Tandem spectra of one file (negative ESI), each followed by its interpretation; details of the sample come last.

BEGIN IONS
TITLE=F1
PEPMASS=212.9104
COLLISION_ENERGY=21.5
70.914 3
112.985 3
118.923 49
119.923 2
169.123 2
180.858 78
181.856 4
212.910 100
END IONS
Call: Reads as inorganic or metal-containing ion. RT = 1716 s

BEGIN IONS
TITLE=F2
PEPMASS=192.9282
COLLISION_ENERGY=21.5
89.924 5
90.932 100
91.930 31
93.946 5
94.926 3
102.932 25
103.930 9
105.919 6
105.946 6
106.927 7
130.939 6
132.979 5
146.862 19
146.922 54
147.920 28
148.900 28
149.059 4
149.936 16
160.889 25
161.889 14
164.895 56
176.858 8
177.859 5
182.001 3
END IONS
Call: Reads as inorganic or metal-containing ion. RT = 1712 s

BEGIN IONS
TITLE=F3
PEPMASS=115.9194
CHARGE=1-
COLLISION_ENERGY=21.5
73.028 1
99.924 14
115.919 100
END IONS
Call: Reads as inorganic or metal-containing ion. A better scan would help confirm this. RT = 1715 s

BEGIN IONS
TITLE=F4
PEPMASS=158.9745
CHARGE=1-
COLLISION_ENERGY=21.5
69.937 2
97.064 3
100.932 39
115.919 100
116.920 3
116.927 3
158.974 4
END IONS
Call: Reads as inorganic or metal-containing ion. RT = 1714 s

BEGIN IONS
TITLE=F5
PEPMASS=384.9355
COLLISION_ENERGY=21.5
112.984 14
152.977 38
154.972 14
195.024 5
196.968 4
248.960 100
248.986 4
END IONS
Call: Reads as inorganic or metal-containing ion. RT = 1716 s

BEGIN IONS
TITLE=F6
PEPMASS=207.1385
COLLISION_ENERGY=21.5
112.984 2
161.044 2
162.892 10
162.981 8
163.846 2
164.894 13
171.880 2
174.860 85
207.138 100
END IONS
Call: Reads as inorganic or metal-containing ion. The spectrum may be mixed. RT = 1713 s

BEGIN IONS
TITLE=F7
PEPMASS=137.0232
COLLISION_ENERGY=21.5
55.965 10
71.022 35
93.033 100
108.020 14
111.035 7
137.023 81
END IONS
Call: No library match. No confident formula. Precursor loses CO2 to 93.033. RT = 1715 s

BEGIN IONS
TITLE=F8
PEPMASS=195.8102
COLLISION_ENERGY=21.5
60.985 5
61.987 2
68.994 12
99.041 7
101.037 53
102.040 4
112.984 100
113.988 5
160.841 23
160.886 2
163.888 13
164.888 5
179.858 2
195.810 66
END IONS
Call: Reads as inorganic or metal-containing ion. The spectrum may be mixed. RT = 1713 s

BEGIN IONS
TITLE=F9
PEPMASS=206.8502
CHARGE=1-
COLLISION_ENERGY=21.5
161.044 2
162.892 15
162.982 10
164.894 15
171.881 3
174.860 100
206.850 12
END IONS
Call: Reads as inorganic or metal-containing ion. The spectrum may be mixed. RT = 1716 s

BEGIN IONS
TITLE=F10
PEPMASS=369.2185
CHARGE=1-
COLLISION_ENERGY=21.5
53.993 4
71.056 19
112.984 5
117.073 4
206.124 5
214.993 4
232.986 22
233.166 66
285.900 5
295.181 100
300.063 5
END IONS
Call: Best ion formula, uncertain: C22H29N2O3-. A better scan would help confirm this. RT = 1714 s.
Peaks:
  233.166 C14H21N2O-
  295.181 C19H23N2O-

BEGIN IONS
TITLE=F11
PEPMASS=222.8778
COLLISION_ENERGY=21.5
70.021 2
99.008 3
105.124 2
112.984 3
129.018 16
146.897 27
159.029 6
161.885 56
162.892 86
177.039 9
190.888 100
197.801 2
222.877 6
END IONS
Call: Reads as inorganic or metal-containing ion. RT = 1712 s

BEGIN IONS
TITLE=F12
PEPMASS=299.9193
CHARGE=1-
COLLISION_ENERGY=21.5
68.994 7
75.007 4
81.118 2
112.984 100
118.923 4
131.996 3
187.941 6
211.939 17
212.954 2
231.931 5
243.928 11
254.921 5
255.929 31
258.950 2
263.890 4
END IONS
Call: Reads as inorganic or metal-containing ion. RT = 1716 s

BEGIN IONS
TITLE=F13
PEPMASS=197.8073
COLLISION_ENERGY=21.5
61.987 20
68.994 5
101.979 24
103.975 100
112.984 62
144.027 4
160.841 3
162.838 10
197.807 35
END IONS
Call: Reads as inorganic or metal-containing ion. The spectrum may be mixed. RT = 1715 s

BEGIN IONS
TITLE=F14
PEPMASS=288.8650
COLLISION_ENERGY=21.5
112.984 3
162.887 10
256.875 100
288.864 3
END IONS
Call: Reads as inorganic or metal-containing ion. A better scan would help confirm this. RT = 1714 s

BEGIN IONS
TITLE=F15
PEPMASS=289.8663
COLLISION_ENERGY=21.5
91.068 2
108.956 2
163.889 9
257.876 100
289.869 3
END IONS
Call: Reads as inorganic or metal-containing ion. A better scan would help confirm this. RT = 1715 s

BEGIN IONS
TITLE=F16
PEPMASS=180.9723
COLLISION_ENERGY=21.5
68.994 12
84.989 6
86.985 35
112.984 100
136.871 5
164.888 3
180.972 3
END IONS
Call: Reads as inorganic or metal-containing ion. RT = 1716 s

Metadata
Organism: Solanum lycopersicum
MS platform: Thermo Q Exactive Plus Orbitrap
Sample metadata: strain: Moneymaker; treatment: hypoxia (48 h waterlogging); extract: isopropanol/chloroform/methanol lipid extraction; method: C30 reversed phase, negative mode; material: roots; chromatography: Reversed phase; Thermo Accucore C30 (150 x 2.1mm,2.6um)
Study: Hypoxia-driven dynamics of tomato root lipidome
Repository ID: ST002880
